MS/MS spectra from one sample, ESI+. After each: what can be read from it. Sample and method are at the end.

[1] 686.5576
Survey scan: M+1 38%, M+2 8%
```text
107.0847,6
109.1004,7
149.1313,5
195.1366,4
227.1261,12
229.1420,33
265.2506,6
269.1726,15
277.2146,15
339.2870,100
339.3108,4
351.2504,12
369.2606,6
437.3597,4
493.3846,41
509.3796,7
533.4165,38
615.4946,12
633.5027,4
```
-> Best ion formula, uncertain: C39H76NO8+. RT 470 s. Collision energy 27.
Peak assignments: 633.5027 C39H69O6+ loss of 2 H2O + NH3; 615.4946 C39H67O5+ loss of H9NO3; 437.3597 C27H49O4+; 369.2606 C21H37O5+; 351.2504 C21H35O4+; 339.2870 C21H39O3+; 277.2146 C18H29O2+; 269.1726 C15H25O4+; 265.2506 C18H33O+; 229.1420 C12H21O4+; 227.1261 C12H19O4+; 195.1366 C12H19O2+; 149.1313 C11H17+; 109.1004 C8H13+; 107.0847 C8H11+

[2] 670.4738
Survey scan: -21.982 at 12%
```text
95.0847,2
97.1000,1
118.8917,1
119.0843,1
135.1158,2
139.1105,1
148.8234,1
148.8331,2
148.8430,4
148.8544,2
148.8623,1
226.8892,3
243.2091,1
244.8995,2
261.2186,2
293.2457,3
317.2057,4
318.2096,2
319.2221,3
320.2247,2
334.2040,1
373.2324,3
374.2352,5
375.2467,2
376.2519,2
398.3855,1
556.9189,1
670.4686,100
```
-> Small ions: 139.1105 C9H15O+, 135.1158 C10H15+, 119.0843 C9H11+, 97.1000 C7H13+, 95.0847 C7H11+. RT 469 s. Collision energy 27.

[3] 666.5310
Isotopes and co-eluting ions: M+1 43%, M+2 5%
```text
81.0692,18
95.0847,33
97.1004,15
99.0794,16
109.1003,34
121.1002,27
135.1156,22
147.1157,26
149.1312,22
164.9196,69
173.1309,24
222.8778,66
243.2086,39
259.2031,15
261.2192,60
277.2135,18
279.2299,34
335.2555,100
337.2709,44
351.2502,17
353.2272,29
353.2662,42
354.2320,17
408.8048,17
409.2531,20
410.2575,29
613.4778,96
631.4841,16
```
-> Best ion formula, uncertain: C39H72NO7+. RT 463 s. Collision energy 27.
Peak assignments: 613.4778 C39H65O5+ loss of 2 H2O + NH3; 354.2320 C27H30+•; 353.2662 C21H37O4+; 351.2502 C21H35O4+; 337.2709 C21H37O3+; 335.2555 C21H35O3+; 279.2299 C18H31O2+; 277.2135 C18H29O2+; 261.2192 C18H29O+; 259.2031 C18H27O+; 243.2086 C18H27+; 173.1309 C13H17+; 149.1312 C11H17+; 147.1157 C11H15+; 135.1156 C10H15+; 121.1002 C9H13+; 109.1003 C8H13+; 99.0794 C6H11O+; 97.1004 C7H13+; 95.0847 C7H11+; 81.0692 C6H9+

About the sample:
Sample origin: Helicoverpa armigera
Mass spectrometer: Thermo Fusion Tribrid Orbitrap
Study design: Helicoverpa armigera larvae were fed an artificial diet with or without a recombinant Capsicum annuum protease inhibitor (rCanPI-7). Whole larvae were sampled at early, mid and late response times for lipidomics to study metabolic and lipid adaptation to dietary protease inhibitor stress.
This injection: method: positive mode; material: whole larvae; treatment: artificial diet (control); medium: artificial diet; time: early response (0.5-6 h)
Dataset: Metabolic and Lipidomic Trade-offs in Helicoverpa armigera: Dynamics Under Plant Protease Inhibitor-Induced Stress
